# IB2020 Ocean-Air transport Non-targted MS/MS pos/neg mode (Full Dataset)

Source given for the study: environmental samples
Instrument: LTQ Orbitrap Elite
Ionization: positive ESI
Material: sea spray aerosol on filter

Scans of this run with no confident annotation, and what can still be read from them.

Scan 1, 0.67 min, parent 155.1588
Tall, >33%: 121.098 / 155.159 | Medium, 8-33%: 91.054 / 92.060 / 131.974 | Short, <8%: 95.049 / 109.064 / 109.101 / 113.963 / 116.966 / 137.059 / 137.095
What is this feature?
Formula: undetermined. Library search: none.

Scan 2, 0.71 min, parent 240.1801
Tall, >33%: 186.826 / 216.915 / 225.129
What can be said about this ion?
Ion formula C10H26NO5+; adduct and structure open. A better scan would help confirm this.

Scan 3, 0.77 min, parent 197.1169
Tall, >33%: 179.106 [C11H15O2+ loss of H2O] / 197.117 [precursor] | Medium, 8-33%: 135.117 [C10H15+ loss of CH2O3] / 137.059 [C8H9O2+ loss of C3H8O] / 137.096 [C9H13O+ loss of C2H4O2] / 151.039 / 151.075 [C9H11O2+ loss of C2H6O] / 151.112 [C10H15O+ loss of CH2O2] / 155.070 [C8H11O3+ loss of C3H6] / 161.096 [C11H13O+ loss of 2 H2O] / 179.069 | Short, <8%: 81.069 [C6H9+] / 95.085 [C7H11+] / 96.956 / 99.044 [C5H7O2+ loss of C6H10O] / 107.085 [C8H11+ loss of C3H6O3] / 109.065 [C7H9O+ loss of C4H8O2] / 109.101 [C8H13+ loss of C3H4O3] / 113.060 [C6H9O2+ loss of C5H8O] / 123.043 [C7H7O2+ loss of C4H10O] / 123.080 [C8H11O+ loss of C3H6O2] / 125.060 [C7H9O2+ loss of C4H8O] / 133.101 [C10H13+ loss of CH2O2 + H2O] / 139.074 [C8H11O2+ loss of C3H6O] / 144.997 / 155.106 [C9H15O2+ loss of C2H2O] / 165.054 / 185.027
Which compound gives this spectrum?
[M+H]+ of C11H16O3; a weak lead is Loliolide, CC1(C)CC(O)CC2(C)OC(=O)C=C12 or something close to it.
Candidates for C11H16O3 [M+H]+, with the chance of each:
  0.24 Loliolide, CC1(C)CC(O)CC2(C)OC(=O)C=C12
  0.76 other

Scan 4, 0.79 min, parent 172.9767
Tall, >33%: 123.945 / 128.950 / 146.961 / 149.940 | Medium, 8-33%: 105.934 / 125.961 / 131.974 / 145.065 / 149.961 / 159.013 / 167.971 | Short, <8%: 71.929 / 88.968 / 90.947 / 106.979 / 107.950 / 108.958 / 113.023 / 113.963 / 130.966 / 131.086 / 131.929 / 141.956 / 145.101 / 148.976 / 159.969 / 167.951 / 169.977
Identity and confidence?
Likely inorganic or metal-containing ion.

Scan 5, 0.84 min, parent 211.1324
Tall, >33%: 151.075 [C9H11O2+ loss of C3H8O] / 165.090 [C10H13O2+ loss of C2H6O] / 193.084 / 193.121 [C12H17O2+ loss of H2O] / 211.130 [precursor] | Medium, 8-33%: 97.064 [C6H9O+] / 109.064 [C7H9O+] / 109.100 [C8H13+] / 113.059 [C6H9O2+ loss of C6H10O] / 113.107 / 123.079 [C8H11O+ loss of C4H8O2] / 127.074 [C7H11O2+ loss of C5H8O] / 133.064 [C9H9O+ loss of C3H10O2] / 137.058 [C8H9O2+ loss of C4H10O] / 137.095 [C9H13O+ loss of C3H6O2] / 144.996 / 149.095 [C10H13O+ loss of C2H6O2] / 151.111 [C10H15O+ loss of C2H4O2] / 153.053 [C8H9O3+ loss of C4H10] / 165.054 / 165.126 [C11H17O+ loss of CH2O2] / 175.111 [C12H15O+ loss of 2 H2O] / 179.069 / 183.079 / 183.116 / 183.136 / 200.918 / 203.016
Which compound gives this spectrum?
Ion formula C12H19O3+; adduct and structure open.
Candidates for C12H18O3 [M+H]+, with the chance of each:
  0.22 3-[(E)-oct-1-enyl]oxolane-2,5-dione, CCCCCCC=CC1CC(=O)OC1=O
  0.11 Dihydro-3-(2-octenyl)-2,5-furandione, CCCCCC=CCC1CC(=O)OC1=O
  0.06 3-oct-3-en-2-yloxolane-2,5-dione, CCCCC=CC(C)C1CC(=O)OC1=O
  0.61 other

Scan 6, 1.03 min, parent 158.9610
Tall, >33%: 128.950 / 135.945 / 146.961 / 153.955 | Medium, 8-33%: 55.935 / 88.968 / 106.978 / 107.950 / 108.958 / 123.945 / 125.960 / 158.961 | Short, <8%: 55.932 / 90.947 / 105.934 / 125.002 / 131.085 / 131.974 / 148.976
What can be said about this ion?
Likely inorganic or metal-containing ion.

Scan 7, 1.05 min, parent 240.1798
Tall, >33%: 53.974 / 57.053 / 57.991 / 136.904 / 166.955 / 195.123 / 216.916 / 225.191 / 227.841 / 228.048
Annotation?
Ion formula C10H26NO5+; adduct and structure open. A better scan would help confirm this.

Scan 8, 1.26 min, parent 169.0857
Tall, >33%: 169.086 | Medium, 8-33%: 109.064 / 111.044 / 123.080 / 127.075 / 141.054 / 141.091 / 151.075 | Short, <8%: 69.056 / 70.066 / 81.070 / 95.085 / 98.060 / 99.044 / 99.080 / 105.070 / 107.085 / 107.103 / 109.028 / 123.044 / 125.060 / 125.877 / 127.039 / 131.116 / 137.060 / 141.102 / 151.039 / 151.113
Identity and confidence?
Precursor loses H2O to 151.075, C2H2O to 127.075, CH2O2 to 123.080, C2H4O2 to 109.064. Low-mass fragments fit 151.075 C9H11O2+, 141.091 C8H13O2+, 141.054 C7H9O3+, 137.060 C8H9O2+, 127.075 C7H11O2+, 127.039 C6H7O3+, 123.080 C8H11O+, 111.044 C6H7O2+, 109.064 C7H9O+, 109.028 C6H5O2+, 107.085 C8H11+, 99.080 C6H11O+, 99.044 C5H7O2+, 98.060 C5H8NO+, 95.085 C7H11+, 81.070 C6H9+. Formula: undetermined. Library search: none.
